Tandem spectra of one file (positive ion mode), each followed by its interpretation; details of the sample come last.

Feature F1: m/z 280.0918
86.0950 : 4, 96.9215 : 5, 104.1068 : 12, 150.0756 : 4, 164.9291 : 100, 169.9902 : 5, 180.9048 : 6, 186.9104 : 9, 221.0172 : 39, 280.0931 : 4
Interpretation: Composition C8H20NNaO6P+; not identified further. Some main peaks are unassigned, so the spectrum may be mixed. Observed at 0.3 min.

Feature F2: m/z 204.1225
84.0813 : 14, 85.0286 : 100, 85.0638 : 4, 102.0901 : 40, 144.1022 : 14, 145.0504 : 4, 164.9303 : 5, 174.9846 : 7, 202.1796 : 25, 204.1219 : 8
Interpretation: Tentatively Acetylcarnitine, CC(=O)OC(CC(=O)O)C[N+](C)(C)C or a related isomer (C9H18NO4, [M]+). Observed at 0.3 min.
Assigned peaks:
- 84.0813 C5H10N+
- 85.0286 C4H5O2+
- 85.0638 C5H9O+
- 102.0901 C5H12NO+
- 144.1022 C7H14NO2+
- 204.1219 C9H18NO4+ precursor
Chance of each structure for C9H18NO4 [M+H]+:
- 0.30 Acetylcarnitine, CC(=O)OC(CC(=O)O)C[N+](C)(C)C
- 0.70 not listed

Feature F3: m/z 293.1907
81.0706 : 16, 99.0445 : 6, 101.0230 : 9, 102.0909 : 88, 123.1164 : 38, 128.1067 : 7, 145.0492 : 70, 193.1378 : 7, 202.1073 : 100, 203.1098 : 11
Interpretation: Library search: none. Formula: undetermined. Fragments with one fitting formula: 128.1067 C7H14NO+, 123.1164 C9H15+. Observed at 2.6 min.

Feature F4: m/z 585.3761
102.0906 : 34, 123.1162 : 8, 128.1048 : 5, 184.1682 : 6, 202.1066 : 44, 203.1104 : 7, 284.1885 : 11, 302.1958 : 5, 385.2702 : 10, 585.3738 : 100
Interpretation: Ion C30H53N2O9+, likely [M+H]+ of C30H52N2O9; structure open. Observed at 2.6 min.
Assigned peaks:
- 102.0906 C5H12NO+
- 123.1162 C9H15+
- 184.1682 C11H22NO+
- 202.1066 C9H16NO4+
- 284.1885 C18H24N2O+•
- 302.1958 C15H28NO5+
- 385.2702 C20H37N2O5+
- 585.3738 C30H53N2O9+ precursor

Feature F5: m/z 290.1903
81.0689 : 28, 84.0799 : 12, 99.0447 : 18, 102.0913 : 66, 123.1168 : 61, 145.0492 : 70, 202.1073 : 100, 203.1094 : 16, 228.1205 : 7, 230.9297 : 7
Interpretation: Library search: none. Formula: undetermined. Fragments with one fitting formula: 123.1168 C9H15+, 102.0913 C5H12NO+, 84.0799 C5H10N+, 81.0689 C6H9+. Observed at 2.9 min.

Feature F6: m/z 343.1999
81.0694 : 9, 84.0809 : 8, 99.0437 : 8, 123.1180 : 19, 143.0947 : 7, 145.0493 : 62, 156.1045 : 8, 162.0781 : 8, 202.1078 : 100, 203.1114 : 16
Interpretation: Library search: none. Formula: undetermined. Fragments with one fitting formula: 99.0437 C5H7O2+, 84.0809 C5H10N+, 81.0694 C6H9+. Observed at 2.9 min.

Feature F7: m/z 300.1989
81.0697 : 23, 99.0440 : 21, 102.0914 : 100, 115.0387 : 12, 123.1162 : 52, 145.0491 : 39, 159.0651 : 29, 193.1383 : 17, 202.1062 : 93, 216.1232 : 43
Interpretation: Probably not a sample metabolite as such: magnesium adduct ion, MgC12H31NO4Na+. Observed at 3.0 min.

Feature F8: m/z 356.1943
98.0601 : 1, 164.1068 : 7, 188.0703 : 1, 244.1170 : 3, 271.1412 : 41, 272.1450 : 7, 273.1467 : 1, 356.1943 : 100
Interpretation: Ion C18H27N3NaO3+, likely [M+Na]+ of C18H27N3O3; structure open. This ion alone may not settle the call. Observed at 3.0 min.
Assigned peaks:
- 164.1068 C10H14NO+
- 271.1412 C14H20N2NaO2+
- 356.1943 C18H27N3NaO3+ precursor

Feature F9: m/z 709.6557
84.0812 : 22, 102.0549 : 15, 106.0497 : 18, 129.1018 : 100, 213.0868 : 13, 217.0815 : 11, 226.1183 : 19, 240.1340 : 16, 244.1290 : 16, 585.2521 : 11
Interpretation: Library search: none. Formula: undetermined. Fragments with one fitting formula: 129.1018 C6H13N2O+, 106.0497 C3H8NO3+, 102.0549 C4H8NO2+, 84.0812 C5H10N+. Observed at 3.0 min.

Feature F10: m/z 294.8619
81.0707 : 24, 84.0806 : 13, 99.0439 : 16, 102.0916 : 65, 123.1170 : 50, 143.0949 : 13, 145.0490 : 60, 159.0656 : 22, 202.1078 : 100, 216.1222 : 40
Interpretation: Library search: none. Formula: undetermined. Fragments with one fitting formula: 84.0806 C5H10N+. Observed at 3.1 min.

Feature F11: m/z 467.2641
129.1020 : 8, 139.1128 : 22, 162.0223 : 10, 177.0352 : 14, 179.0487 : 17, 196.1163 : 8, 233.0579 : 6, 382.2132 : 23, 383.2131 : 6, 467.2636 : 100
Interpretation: Ion formula probably C24H36N4NaO4+. A better scan would help confirm this. Observed at 3.1 min.
Assigned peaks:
- 129.1020 C6H13N2O+
- 179.0487 C13H7O+
- 467.2636 C24H36N4NaO4+ precursor
Chance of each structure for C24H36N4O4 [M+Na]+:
- 0.08 CC(C)NC(=O)N1CCC(CC(=O)O)C(CCN2CC3CC(C2)c2cccc(=O)n2C3)C1
- 0.03 CCCNC(=O)N(C)CC1Oc2ncc(C3=CCCC3)cc2C(=O)N(C(C)CO)CC1C
- 0.89 not listed

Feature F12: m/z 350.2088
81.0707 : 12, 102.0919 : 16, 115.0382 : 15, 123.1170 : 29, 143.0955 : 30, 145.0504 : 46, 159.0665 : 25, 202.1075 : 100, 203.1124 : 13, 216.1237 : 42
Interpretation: Ion formula probably C18H28N3O4+. A better scan would help confirm this. Observed at 3.2 min.
Assigned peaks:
- 102.0919 C5H12NO+
- 115.0382 C5H7O3+
- 123.1170 C9H15+
- 159.0665 C10H9NO+•
- 202.1075 C9H16NO4+
Chance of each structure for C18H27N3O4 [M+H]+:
- 0.05 Leu-Ala-Phe, CC(C)CC(N)C(=O)NC(C)C(=O)NC(Cc1ccccc1)C(=O)O
- 0.05 Phe-Ala-Ile, CCC(C)C(NC(=O)C(C)NC(=O)C(N)Cc1ccccc1)C(=O)O
- 0.03 Phe-Ile-Ala, CCC(C)C(NC(=O)C(N)Cc1ccccc1)C(=O)NC(C)C(=O)O
- 0.03 Ala-Phe-Leu, CC(C)CC(NC(=O)C(Cc1ccccc1)NC(=O)C(C)N)C(=O)O
- 0.03 Phe-Leu-Ala, CC(C)CC(NC(=O)C(N)Cc1ccccc1)C(=O)NC(C)C(=O)O
- 0.81 not listed

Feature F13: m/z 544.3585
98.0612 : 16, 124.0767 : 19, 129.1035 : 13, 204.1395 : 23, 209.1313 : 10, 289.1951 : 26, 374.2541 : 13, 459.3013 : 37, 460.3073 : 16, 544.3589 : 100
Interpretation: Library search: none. Formula: undetermined. Observed at 3.2 min.

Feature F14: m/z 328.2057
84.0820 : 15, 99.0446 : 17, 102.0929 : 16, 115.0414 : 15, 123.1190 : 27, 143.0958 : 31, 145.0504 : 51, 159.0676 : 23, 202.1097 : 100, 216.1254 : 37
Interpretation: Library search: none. Formula: undetermined. Fragments with one fitting formula: 99.0446 C5H7O2+. Observed at 3.2 min.

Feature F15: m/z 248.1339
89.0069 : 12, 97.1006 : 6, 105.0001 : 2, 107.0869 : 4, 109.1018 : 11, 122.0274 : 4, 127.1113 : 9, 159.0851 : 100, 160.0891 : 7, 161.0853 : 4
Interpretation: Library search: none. Formula: undetermined. Observed at 3.3 min.

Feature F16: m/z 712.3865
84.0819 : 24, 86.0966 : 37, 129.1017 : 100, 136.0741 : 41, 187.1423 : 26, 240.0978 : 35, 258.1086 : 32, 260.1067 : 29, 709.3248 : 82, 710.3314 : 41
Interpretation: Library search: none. Formula: undetermined. Fragments with one fitting formula: 86.0966 C5H12N+. Observed at 4.0 min.

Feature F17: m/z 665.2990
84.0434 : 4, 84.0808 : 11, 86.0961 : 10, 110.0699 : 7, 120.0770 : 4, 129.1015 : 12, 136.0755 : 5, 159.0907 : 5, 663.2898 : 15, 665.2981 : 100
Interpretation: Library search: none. Formula: undetermined. Fragments with one fitting formula: 159.0907 C10H11N2+, 136.0755 C8H10NO+, 86.0961 C5H12N+, 84.0808 C5H10N+, 84.0434 C4H6NO+. Observed at 4.0 min.

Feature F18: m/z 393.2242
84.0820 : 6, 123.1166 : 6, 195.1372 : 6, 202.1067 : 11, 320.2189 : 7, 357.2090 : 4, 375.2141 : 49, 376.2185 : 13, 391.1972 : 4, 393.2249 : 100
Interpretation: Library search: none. Formula: undetermined. Neutral losses: H2O to 375.2141. Fragments with one fitting formula: 123.1166 C9H15+. Observed at 4.1 min.

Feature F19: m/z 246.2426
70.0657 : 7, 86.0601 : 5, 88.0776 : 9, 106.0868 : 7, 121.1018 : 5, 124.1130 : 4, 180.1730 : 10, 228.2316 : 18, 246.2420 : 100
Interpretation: Composition C14H32NO2+; not identified further. A better scan would help confirm this. Observed at 4.5 min.
Assigned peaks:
- 70.0657 C4H8N+
- 86.0601 C4H8NO+
- 106.0868 C4H12NO2+
- 228.2316 C14H30NO+
- 246.2420 C14H32NO2+ precursor
Chance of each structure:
- 0.37 2-[decyl(2-hydroxyethyl)amino]ethanol, CCCCCCCCCCN(CCO)CCO as [M+H]+
- 0.08 Myristic acid, CCCCCCCCCCCCCC(=O)O as [M+NH4]+
- 0.55 not listed

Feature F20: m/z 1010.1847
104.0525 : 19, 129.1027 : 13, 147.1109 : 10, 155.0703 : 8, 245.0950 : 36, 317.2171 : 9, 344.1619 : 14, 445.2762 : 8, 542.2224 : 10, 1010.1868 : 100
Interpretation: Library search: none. Formula: undetermined. Fragments with one fitting formula: 155.0703 C8H11O3+. Observed at 4.6 min.

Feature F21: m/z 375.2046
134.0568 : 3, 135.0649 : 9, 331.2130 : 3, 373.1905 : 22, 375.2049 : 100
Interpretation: Ion formula probably C24H27N2O2+. A better scan would help confirm this. Observed at 4.7 min.

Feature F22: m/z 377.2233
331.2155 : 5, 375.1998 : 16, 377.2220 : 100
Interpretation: Ion formula probably C24H29N2O2+. A better scan would help confirm this. Observed at 5.0 min.

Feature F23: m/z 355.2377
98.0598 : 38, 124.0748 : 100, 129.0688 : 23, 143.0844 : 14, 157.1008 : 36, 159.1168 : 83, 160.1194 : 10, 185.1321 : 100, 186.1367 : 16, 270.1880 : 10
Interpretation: Ion formula probably C22H31N2O2+. Observed at 5.1 min.
Assigned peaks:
- 98.0598 C5H8NO+
- 124.0748 C7H10NO+
- 129.0688 C10H9+
- 143.0844 C11H11+
- 157.1008 C12H13+
- 159.1168 C12H15+
- 185.1321 C14H17+

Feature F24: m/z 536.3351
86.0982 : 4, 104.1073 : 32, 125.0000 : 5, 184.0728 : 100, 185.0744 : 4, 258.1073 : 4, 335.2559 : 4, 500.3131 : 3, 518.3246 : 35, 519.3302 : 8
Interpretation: Ion C26H51NO8P+, likely [M+H]+ of C26H50NO8P; structure open. Likely class: Glycerophospholipids. Observed at 5.2 min.
Assigned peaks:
- 104.1073 C5H14NO+
- 125.0000 C2H6O4P+
- 184.0728 C5H15NO4P+
- 518.3246 C26H49NO7P+

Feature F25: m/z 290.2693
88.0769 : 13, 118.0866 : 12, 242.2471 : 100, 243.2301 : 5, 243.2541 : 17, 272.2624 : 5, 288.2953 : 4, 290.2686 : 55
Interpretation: Ion formula probably C16H36NO3+. Observed at 5.3 min.
Assigned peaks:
- 118.0866 C5H12NO2+
- 242.2471 C15H32NO+
- 243.2301 C15H31O2+
- 290.2686 C16H36NO3+ precursor
Chance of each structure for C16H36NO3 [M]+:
- 0.43 dodecyl-hydroxy-bis(2-hydroxyethyl)azanium, CCCCCCCCCCCC[N+](O)(CCO)CCO
- 0.57 not listed

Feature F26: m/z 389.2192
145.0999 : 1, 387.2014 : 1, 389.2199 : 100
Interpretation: Ion formula probably C23H30N2NaO2+. A better scan would help confirm this. Observed at 5.4 min.
Assigned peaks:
- 145.0999 C11H13+
- 389.2199 C23H30N2NaO2+ precursor

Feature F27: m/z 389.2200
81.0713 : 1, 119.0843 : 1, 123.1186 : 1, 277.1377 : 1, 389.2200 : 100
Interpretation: Ion formula probably C21H25N8+. A better scan would help confirm this. Observed at 5.4 min.

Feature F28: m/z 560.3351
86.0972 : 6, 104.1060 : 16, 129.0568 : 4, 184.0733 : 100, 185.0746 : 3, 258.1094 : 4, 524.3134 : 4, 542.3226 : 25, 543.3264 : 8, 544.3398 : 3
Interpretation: Ion C28H51NO8P+, likely [M+H]+ of C28H50NO8P; structure open. Likely class: Glycerophospholipids. Observed at 5.4 min.
Assigned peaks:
- 104.1060 C5H14NO+
- 184.0733 C5H15NO4P+
- 258.1094 C8H21NO6P+
- 542.3226 C28H49NO7P+

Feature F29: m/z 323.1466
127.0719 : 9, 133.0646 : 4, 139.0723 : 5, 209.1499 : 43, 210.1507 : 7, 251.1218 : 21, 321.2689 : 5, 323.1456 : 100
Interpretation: Ion formula probably C15H24NaO6+. A better scan would help confirm this. Observed at 5.4 min.
Assigned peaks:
- 127.0719 C5H12NaO2+
- 133.0646 C9H9O+
- 139.0723 C6H12NaO2+
- 209.1499 C11H22NaO2+
- 323.1456 C15H24NaO6+ precursor

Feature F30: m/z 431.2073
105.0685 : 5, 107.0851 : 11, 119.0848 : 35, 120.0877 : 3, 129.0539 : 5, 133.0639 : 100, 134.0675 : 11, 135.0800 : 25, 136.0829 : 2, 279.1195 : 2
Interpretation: Ion C24H31O7+, likely [M+H]+ of C24H30O7; structure open. Likely class: Benzene and substituted derivatives. Observed at 5.7 min.
Assigned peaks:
- 107.0851 C8H11+
- 119.0848 C9H11+
- 129.0539 C6H9O3+
- 133.0639 C9H9O+
- 135.0800 C9H11O+

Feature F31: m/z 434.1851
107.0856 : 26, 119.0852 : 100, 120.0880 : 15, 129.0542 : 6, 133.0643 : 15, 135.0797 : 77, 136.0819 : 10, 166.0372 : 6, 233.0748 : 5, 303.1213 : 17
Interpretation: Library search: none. Formula: undetermined. Fragments with one fitting formula: 129.0542 C6H9O3+, 119.0852 C9H11+, 107.0856 C8H11+. Observed at 5.8 min.

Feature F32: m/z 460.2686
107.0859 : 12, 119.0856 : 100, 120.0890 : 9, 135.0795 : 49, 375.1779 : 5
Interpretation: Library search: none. Formula: undetermined. Fragments with one fitting formula: 119.0856 C9H11+, 107.0859 C8H11+. Observed at 5.8 min.

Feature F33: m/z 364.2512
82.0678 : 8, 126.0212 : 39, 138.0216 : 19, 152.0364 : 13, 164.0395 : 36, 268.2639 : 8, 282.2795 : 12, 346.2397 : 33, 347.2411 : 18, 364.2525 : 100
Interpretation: Ion C18H38NO4S+, likely [M+H]+ of C18H37NO4S; structure open. Likely class: Organic sulfonic acids and derivatives. Observed at 6.3 min.
Assigned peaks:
- 126.0212 C2H8NO3S+
- 138.0216 C3H8NO3S+
- 152.0364 C4H10NO3S+
- 268.2639 C17H34NO+
- 282.2795 C18H36NO+
- 346.2397 C18H36NO3S+
- 364.2525 C18H38NO4S+ precursor
Chance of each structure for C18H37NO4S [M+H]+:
- 0.21 CCCCCCCCCCCCCCC(=O)CNCCS(=O)(=O)O (in silico)
- 0.79 not listed

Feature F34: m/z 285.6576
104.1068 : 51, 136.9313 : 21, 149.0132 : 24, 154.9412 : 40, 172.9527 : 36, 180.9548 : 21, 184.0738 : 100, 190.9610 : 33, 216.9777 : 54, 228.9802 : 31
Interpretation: Likely inorganic or metal-containing ion. A better scan would help confirm this. Observed at 6.4 min.

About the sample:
Organism: Mus musculus
Instrument: impact
Preparation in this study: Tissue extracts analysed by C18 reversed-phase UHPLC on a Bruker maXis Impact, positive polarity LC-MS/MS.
Material: uterus
Treatment: Candida colonization
Method: C18 RP-UHPLC positive maXis Impact
